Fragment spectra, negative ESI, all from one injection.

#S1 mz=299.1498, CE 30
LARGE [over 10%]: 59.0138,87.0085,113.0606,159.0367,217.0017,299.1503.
Ion formula probably C15H23O6-. A better scan would help confirm this. Confidence 0.83. The spectrum may be mixed. Retention 9.7 min.
Peak formulas, by exact mass: 59.0138 = C2H3O2- | 87.0085 = C3H3O3- | 113.0606 = C6H9O2- | 299.1503 = precursor

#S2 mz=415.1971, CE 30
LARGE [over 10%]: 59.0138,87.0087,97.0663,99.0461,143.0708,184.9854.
Ion formula probably C20H31O9-. Confidence 0.71. The spectrum may be mixed. Retention 9.7 min.
Peak formulas, by exact mass: 59.0138 = C2H3O2- | 87.0087 = C3H3O3- | 97.0663 = C6H9O- | 99.0461 = C5H7O2- | 143.0708 = C7H11O3-

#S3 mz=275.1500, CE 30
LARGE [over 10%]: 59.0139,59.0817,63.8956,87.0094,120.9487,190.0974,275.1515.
Ion formula probably C13H23O6-. Confidence 0.60. The spectrum may be mixed. Retention 9.7 min.
Peak formulas, by exact mass: 59.0139 = C2H3O2- | 87.0094 = C3H3O3- | 275.1515 = precursor

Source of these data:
Sample origin: Caenorhabditis elegans
MS platform: Thermo Orbitrap ID-X Tribrid
Preparation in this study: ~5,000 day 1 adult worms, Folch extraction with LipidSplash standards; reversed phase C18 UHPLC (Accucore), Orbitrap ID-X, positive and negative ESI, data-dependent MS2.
Sample metadata: material: whole worms (day 1 adults); method: negative mode lipidomics, C18; genotype: osm-8(dr170) ptr-23(dr180) double mutant; medium: NGM plates with OP50, 51 mM NaCl; time: day 1 adult
Study: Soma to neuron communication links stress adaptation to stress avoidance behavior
